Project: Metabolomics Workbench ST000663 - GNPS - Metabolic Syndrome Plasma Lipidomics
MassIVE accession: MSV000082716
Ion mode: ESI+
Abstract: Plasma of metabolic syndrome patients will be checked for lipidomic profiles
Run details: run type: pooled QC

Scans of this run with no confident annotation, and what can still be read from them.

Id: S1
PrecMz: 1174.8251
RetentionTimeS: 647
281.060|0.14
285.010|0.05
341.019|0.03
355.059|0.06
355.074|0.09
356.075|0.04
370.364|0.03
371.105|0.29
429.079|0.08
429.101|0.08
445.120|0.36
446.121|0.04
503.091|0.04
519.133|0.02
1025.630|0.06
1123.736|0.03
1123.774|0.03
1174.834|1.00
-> Likely siloxane background ion. This scan alone may not settle the call.

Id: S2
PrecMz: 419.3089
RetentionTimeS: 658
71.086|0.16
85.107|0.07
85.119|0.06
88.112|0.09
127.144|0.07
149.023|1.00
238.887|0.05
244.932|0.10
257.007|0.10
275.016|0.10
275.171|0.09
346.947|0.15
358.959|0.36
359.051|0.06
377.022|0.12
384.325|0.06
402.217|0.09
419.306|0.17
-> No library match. Formula: undetermined. Low-mass fragments fit 88.112 C5H14N+, 71.086 C5H11+.

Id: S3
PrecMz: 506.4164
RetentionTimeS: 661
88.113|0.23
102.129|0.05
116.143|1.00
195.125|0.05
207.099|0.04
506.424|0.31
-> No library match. Formula candidates: C31H56NO4+ (score 0.20, explains 81%). Low-mass fragments fit 116.143 C7H18N+, 102.129 C6H16N+, 88.113 C5H14N+.

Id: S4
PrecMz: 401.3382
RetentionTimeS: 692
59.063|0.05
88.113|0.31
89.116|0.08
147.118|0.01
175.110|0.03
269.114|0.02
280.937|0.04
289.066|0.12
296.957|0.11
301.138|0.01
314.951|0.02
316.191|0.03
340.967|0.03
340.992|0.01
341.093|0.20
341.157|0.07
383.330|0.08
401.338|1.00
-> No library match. Formula: undetermined. Mass differences fit H2O to 383.330. Low-mass fragments fit 88.113 C5H14N+.

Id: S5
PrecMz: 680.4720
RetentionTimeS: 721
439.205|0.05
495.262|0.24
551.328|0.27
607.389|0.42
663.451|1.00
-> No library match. Formula candidates: C35H70NO9S+ (score 0.18, explains 89%).

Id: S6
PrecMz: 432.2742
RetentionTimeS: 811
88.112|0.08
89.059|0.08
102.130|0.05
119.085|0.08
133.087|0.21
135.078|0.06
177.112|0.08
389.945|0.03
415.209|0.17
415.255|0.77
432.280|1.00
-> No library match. Formula: undetermined. Low-mass fragments fit 133.087 C6H13O3+, 119.085 C9H11+, 89.059 C4H9O2+, 88.112 C5H14N+. Commonly read as 133.087 (polyethylene glycol unit), though other structures fit.

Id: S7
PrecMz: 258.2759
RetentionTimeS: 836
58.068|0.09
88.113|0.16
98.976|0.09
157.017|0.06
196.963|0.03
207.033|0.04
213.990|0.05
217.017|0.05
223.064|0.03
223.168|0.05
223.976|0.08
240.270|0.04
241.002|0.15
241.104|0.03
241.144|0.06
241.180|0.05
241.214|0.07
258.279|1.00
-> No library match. Formula: undetermined.

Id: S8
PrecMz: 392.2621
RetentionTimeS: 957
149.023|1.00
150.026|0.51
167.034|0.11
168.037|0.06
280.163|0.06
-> Tentative composition C19H38NO7+. The call may need more than this one scan.
Fragment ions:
m/z 149.023 C8H5O3+
m/z 167.034 C8H7O4+

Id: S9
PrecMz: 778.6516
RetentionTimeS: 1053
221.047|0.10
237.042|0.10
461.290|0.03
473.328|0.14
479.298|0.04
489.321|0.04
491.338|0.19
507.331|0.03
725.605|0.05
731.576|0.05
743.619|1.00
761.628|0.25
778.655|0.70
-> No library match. Formula: undetermined. Mass differences fit NH3 to 761.628, H2O + NH3 to 743.619.

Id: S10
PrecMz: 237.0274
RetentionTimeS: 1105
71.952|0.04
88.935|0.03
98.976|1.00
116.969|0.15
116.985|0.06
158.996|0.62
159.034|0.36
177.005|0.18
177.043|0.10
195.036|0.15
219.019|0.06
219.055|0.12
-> Likely metal adduct ion.
